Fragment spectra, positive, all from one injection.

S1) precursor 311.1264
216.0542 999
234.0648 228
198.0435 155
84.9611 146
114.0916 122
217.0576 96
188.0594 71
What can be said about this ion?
Formula candidates: C14H20ClN4O2+ (score 0.09, explains 55%). Low-mass fragments fit 114.0916 C6H12NO+. Retention 1.1 min.

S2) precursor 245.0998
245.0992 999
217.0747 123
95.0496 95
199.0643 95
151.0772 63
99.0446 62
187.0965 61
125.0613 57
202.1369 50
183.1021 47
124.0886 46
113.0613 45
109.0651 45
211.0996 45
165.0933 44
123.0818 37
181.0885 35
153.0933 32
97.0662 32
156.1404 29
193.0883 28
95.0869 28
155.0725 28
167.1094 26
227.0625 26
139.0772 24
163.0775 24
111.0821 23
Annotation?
Ion formula probably C9H18NaO6+. Another ion of the same compound would help confirm this. Retention 1.3 min.

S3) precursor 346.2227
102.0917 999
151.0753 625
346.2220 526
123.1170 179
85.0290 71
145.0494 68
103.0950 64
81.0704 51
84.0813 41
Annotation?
Ion C17H32NO6+, likely [M+H]+ of C17H31NO6; structure open. This scan alone may not settle the call. Retention 1.1 min.
Structure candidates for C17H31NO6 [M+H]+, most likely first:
CC1(C)CC(OC(=O)CCC(=O)OCCO)CC(C)(C)N1CCO (in silico): 13%
CC1(C)CC(OCCOC(=O)CCC(=O)O)CC(C)(C)N1CCO (in silico): 4%
none of these: 83%
Annotated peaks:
81.0704 = C6H9+
84.0813 = C5H10N+
85.0290 = C4H5O2+
102.0917 = C5H12NO+
123.1170 = C9H15+
145.0494 = C6H9O4+
151.0753 = C9H11O2+
346.2220 = C17H32NO6+ precursor

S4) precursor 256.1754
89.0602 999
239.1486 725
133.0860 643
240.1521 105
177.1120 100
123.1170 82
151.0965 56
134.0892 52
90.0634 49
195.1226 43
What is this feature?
Likely pentaethylene glycol, OCCOCCOCCOCCOCCO (C10H22O6, [M+NH4]+). Likely class: Organooxygen compounds. Retention 1.0 min.
Structure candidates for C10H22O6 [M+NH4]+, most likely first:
pentaethylene glycol, OCCOCCOCCOCCOCCO: 90%
none of these: 10%
Annotated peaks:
89.0602 = C4H9O2+ (piece *CCOCCO)
123.1170 = C9H15+
133.0860 = C6H13O3+ (piece *CCOCCOCCO)
151.0965 = C6H15O4+ (piece *OCCOCCOCCO)
177.1120 = C8H17O4+ (piece *CCOCCOCCOCCO)
195.1226 = C8H19O5+ (piece *OCCOCCOCCOCCO)
239.1486 = C10H23O6+

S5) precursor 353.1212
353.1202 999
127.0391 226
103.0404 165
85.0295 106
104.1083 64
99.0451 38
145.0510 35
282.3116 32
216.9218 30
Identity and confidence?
Likely COc1cc(CCO)ccc1OC1OC(CO)C(O)C(O)C1O or a close isomer (C15H22O8, [M+Na]+). Likely class: Organooxygen compounds. Another ion of the same compound would help confirm this. Retention 1.2 min.
Annotated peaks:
85.0295 = C4H5O2+
99.0451 = C5H7O2+
127.0391 = C6H7O3+
353.1202 = C15H22NaO8+ precursor

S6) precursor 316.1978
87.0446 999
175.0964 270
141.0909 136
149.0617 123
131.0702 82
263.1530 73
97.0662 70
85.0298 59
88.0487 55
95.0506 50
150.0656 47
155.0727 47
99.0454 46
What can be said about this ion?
Low-mass fragments fit 87.0446 C4H7O2+. Retention 1.2 min.

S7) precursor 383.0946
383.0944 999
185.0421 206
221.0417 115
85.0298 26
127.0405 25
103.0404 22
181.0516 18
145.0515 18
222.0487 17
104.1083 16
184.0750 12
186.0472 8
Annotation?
Likely Benzoic acid + 1O, 2MeO, O-Hex, COc1cc(C(=O)OC2OC(CO)C(O)C(O)C2O)cc(OC)c1O or a close isomer (C15H20O10, [M+Na]+). Likely class: Tannins. Retention 1.0 min.
Structure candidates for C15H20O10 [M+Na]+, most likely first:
Benzoic acid + 1O, 2MeO, O-Hex, COc1cc(C(=O)OC2OC(CO)C(O)C(O)C2O)cc(OC)c1O: 13%
Glucosyringic acid, COc1cc(C(=O)O)cc(OC)c1OC1OC(CO)C(O)C(O)C1O: 4%
none of these: 83%
Annotated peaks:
185.0421 = C6H10NaO5+
221.0417 = C9H10NaO5+
383.0944 = C15H20NaO10+ precursor

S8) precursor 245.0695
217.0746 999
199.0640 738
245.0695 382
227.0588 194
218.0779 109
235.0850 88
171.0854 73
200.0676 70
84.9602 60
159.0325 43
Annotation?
Likely metal adduct ion. Retention 1.0 min.

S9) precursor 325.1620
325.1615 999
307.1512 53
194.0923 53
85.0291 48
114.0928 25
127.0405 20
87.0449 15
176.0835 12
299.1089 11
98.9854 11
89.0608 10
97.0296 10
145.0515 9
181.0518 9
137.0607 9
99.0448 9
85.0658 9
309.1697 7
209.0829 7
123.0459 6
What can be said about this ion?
Ion formula probably C15H26NaO6+. The call may need more than this one scan. Retention 1.2 min.
Annotated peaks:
85.0291 = C4H5O2+
85.0658 = C5H9O+
87.0449 = C4H7O2+
89.0608 = C4H9O2+
99.0448 = C5H7O2+
137.0607 = C8H9O2+
176.0835 = C11H12O2+•
307.1512 = C15H24NaO5+
325.1615 = C15H26NaO6+ precursor

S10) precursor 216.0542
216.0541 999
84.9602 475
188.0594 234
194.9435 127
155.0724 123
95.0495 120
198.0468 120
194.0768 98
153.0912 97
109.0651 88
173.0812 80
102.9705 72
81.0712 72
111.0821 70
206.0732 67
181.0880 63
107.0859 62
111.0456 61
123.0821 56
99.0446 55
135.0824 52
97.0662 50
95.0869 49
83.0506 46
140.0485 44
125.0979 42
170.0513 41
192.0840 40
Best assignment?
Neutral losses: CO to 188.0594. Low-mass fragments fit 109.0651 C7H9O+, 99.0446 C5H7O2+, 95.0495 C6H7O+. Retention 1.1 min.

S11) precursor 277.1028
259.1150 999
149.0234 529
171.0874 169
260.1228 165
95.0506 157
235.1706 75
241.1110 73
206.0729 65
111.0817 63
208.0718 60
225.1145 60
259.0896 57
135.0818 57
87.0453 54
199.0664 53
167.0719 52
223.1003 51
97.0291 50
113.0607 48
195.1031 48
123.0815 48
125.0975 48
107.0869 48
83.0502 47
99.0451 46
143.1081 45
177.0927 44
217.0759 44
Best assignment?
Low-mass fragments fit 171.0874 C6H11N4O2+, 97.0291 C5H5O2+. Retention 1.0 min.

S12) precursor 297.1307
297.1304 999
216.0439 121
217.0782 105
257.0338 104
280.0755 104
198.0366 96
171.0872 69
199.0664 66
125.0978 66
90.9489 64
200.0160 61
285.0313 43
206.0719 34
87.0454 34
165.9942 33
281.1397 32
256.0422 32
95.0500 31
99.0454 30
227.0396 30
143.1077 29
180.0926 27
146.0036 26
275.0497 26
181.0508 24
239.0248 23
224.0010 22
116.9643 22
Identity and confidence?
Low-mass fragments fit 171.0872 C6H11N4O2+. Retention 1.0 min.

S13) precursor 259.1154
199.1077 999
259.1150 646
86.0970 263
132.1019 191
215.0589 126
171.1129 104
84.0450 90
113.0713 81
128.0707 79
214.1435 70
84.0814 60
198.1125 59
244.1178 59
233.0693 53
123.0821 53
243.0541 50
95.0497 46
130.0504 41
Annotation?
Low-mass fragments fit 128.0707 C6H10NO2+, 113.0713 C5H9N2O+, 86.0970 C5H12N+, 84.0814 C5H10N+, 84.0450 C4H6NO+. Possible markers: 86.0970 (leucine or isoleucine immonium). Retention 1.2 min.

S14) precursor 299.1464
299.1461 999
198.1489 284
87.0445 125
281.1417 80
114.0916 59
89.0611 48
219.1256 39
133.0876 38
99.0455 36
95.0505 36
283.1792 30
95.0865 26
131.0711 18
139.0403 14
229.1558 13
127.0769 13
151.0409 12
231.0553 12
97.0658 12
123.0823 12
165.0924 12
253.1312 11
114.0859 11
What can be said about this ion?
Low-mass fragments fit 131.0711 C6H11O3+, 114.0916 C6H12NO+, 87.0445 C4H7O2+. Retention 1.2 min.

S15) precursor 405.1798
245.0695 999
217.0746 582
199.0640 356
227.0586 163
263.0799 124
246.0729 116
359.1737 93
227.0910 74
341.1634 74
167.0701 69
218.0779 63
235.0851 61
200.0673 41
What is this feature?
Formula candidates: C16H29N4O6S+ (score 0.36, explains 92%). Retention 1.0 min.

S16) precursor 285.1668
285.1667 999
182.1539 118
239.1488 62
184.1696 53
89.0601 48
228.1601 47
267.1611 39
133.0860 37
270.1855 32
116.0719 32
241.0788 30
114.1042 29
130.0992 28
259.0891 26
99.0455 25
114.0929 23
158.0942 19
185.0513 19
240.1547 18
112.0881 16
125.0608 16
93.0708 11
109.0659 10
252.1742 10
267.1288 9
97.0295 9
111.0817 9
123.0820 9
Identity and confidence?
Low-mass fragments fit 133.0860 C6H13O3+, 89.0601 C4H9O2+. Possible markers: 133.0860 (polyethylene glycol unit), 89.0601 (polyethylene glycol unit). Retention 1.1 min.

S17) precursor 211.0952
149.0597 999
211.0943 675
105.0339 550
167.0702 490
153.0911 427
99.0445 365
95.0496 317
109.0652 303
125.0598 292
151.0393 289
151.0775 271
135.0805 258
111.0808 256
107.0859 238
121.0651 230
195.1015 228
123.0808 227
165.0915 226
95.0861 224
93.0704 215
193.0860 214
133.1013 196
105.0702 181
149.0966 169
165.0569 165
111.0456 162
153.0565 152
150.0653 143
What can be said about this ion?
Neutral losses: H2O to 193.0860. Low-mass fragments fit 149.0966 C10H13O+, 135.0805 C9H11O+, 133.1013 C10H13+, 125.0598 C7H9O2+, 121.0651 C8H9O+, 111.0808 C7H11O+, 109.0652 C7H9O+, 107.0859 C8H11+, 105.0702 C8H9+, 99.0445 C5H7O2+, 95.0861 C7H11+, 95.0496 C6H7O+, 93.0704 C7H9+. Retention 1.2 min.

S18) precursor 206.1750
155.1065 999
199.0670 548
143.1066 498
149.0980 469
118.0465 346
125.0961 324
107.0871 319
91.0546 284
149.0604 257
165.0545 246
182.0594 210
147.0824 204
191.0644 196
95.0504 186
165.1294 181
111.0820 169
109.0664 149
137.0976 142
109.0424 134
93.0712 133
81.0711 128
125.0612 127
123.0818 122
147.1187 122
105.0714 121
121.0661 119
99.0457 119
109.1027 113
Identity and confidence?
Ion formula probably C10H24NO3+. Much of the strong signal is not assigned to this ion. Retention 1.0 min.

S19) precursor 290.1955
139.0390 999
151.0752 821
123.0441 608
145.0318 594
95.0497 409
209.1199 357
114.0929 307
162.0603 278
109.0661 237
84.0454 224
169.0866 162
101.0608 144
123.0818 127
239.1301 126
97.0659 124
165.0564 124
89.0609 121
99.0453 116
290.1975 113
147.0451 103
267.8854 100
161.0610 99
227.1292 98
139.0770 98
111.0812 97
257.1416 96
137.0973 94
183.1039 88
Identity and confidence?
Ion formula probably C14H28NO5+. Another ion of the same compound would help confirm this. Retention 1.2 min.
Annotated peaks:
84.0454 = C4H6NO+
95.0497 = C6H7O+
97.0659 = C6H9O+
101.0608 = C5H9O2+
111.0812 = C7H11O+
123.0441 = C7H7O2+
139.0390 = C7H7O3+
147.0451 = C9H7O2+
151.0752 = C9H11O2+
290.1975 = C14H28NO5+ precursor

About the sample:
Source given for the study: environmental samples
Mass spectrometer: Q-Exactive
Preparation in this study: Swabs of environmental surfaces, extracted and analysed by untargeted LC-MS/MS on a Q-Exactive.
Run details: setting: human habitat; material: environmental swab
Title: MS Human Habitat Group 2
